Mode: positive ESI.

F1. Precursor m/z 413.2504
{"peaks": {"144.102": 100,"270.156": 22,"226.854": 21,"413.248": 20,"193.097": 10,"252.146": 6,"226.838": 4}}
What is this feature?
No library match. No confident formula. Small ions: 144.102 C7H14NO2+. CE 30.

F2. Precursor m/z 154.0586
{"peaks": {"136.048": [100, "C4H7N3NaO+ (H2O lost)"],"154.059": [25, "C4H9N3NaO2+ precursor"]}}
What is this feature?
C4H9N3NaO2+; most likely C4H9N3O2 as [M+Na]+. No structure assigned. Estimated probability 0.79. CE 30.
Ranked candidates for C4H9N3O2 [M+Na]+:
Creatine, CN(CC(=O)O)C(=N)N (0.39)
3-Guanidinopropionic acid, NC(N)=NCCC(=O)O (0.06)
something else (0.55)

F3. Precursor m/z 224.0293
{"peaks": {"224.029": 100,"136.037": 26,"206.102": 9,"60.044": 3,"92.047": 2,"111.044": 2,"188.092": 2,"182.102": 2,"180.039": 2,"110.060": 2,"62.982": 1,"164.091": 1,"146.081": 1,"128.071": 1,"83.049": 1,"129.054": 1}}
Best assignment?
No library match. No confident formula. Small ions: 60.044 C2H6NO+. CE 30.

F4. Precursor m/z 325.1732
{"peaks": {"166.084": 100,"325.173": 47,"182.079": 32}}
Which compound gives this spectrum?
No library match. Candidate ion formulas, none certain: C14H26N2NaO5+ (score 0.11, explains 80%). CE 30.

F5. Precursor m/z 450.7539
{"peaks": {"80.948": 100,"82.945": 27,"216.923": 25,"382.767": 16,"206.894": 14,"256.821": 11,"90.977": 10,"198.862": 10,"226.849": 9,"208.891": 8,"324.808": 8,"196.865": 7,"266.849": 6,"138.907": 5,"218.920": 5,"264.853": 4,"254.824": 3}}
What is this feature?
Likely inorganic or metal-containing ion. Estimated probability 0.80. CE 30.

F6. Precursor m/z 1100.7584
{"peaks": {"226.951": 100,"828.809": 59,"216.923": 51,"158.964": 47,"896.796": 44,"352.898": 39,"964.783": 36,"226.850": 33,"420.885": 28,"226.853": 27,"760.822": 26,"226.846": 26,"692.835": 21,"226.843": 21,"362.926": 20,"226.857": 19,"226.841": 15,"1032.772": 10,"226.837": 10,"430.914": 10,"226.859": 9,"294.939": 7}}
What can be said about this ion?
Reads as salt cluster ion (C13H18O32PNa15K+). Estimated probability 0.52. CE 30.

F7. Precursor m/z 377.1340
{"peaks": {"215.081": [100, "C12H11N2O2+"],"377.135": [5, "C18H21N2O7+ precursor"]}}
Best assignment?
C18H21N2O7+; most likely C18H20N2O7 as [M+H]+. No structure assigned. Estimated probability 0.77. CE 30.

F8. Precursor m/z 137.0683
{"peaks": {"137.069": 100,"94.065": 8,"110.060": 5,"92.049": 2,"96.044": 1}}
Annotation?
Ion formula C5H10N2NaO+; adduct and structure open. Another ion of the same compound would help confirm this. CE 30.

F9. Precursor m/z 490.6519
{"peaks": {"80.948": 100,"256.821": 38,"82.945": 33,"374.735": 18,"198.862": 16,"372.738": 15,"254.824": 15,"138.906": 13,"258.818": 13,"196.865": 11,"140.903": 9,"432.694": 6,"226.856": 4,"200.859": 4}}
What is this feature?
Likely inorganic or metal-containing ion. Estimated probability 0.80. CE 30.

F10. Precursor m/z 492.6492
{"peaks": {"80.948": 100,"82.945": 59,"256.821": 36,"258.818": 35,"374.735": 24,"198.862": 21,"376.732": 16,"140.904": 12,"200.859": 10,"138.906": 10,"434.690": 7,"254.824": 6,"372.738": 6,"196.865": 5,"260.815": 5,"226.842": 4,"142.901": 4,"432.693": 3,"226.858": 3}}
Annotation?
Likely inorganic or metal-containing ion. Estimated probability 0.80. CE 30.

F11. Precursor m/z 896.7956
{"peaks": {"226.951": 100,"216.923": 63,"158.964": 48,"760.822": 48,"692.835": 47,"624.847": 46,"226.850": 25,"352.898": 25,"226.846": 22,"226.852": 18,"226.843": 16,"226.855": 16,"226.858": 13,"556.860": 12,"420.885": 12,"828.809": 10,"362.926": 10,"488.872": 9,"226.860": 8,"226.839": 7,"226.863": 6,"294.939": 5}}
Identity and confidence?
Reads as salt cluster ion (C12H12O24ClNa14+). Estimated probability 0.70. CE 30.

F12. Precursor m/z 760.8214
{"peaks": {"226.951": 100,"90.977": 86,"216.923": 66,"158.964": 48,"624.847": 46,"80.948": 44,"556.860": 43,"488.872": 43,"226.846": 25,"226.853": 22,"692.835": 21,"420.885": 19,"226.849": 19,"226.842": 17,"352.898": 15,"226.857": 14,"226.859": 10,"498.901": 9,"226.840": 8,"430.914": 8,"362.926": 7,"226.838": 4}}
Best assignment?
Reads as salt cluster ion (C10H10O20ClNa12+). Estimated probability 0.69. CE 30.

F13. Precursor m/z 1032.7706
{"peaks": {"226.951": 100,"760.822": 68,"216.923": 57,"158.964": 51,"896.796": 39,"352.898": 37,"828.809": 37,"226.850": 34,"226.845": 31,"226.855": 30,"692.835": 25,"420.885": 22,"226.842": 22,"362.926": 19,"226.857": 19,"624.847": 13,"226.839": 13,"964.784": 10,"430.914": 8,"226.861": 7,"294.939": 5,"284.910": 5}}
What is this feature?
Reads as salt cluster ion (C14O14ClF21Na9+). Estimated probability 0.56. CE 30.

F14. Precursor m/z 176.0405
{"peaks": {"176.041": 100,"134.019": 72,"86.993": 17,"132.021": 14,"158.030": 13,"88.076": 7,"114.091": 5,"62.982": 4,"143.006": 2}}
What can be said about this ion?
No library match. No confident formula. Losses from the precursor: H2O to 158.030. CE 30.

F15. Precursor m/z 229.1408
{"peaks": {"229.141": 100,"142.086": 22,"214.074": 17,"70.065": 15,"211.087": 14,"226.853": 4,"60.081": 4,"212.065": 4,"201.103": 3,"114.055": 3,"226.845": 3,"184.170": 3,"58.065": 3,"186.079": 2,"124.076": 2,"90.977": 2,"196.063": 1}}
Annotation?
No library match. No confident formula. Small ions: 70.065 C4H8N+, 60.081 C3H10N+, 58.065 C3H8N+. Commonly read as 70.065 (proline immonium), though other structures fit. CE 30.

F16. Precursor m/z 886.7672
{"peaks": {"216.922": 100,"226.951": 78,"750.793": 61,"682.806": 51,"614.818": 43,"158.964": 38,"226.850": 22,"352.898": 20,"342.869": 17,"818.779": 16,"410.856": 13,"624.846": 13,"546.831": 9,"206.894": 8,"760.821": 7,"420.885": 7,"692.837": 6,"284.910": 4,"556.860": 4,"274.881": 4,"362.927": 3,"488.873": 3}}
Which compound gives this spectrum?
Reads as salt cluster ion (C11H11O22Cl2Na14+). Estimated probability 0.57. CE 30.

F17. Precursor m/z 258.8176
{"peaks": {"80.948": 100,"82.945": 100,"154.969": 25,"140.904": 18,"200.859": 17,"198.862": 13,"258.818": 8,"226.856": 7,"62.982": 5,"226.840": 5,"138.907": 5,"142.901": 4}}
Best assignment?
Likely inorganic or metal-containing ion. Estimated probability 0.80. CE 30.

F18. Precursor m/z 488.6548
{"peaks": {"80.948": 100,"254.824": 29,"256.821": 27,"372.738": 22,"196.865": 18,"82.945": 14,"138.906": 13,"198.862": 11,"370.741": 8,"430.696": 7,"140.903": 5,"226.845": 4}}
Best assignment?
Likely inorganic or metal-containing ion. Estimated probability 0.80. CE 30.

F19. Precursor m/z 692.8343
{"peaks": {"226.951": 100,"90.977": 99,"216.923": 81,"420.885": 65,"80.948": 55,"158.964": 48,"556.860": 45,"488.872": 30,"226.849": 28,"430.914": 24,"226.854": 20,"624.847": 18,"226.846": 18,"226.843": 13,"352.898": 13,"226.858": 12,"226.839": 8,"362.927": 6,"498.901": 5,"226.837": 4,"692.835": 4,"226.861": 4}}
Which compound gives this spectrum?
Likely inorganic or metal-containing ion. Estimated probability 0.80. CE 30.

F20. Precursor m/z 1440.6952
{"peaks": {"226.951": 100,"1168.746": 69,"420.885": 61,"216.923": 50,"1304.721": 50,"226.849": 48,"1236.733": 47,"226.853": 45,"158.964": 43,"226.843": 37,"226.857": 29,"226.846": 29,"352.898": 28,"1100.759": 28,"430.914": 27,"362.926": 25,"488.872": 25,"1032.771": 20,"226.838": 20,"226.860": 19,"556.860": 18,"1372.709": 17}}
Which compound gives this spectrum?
Reads as salt cluster ion (C20O20ClF30Na12+). Estimated probability 0.58. CE 30.

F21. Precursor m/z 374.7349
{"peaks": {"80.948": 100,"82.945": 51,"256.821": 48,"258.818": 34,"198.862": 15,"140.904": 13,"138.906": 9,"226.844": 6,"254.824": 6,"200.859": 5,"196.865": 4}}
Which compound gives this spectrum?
Likely inorganic or metal-containing ion. Estimated probability 0.80. CE 30.

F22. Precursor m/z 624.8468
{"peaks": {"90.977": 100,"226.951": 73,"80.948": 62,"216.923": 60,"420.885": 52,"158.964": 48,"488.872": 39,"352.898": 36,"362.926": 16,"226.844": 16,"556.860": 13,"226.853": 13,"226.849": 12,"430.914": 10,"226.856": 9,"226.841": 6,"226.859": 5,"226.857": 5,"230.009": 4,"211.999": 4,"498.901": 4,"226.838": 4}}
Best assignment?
Likely inorganic or metal-containing ion. Estimated probability 0.80. CE 30.
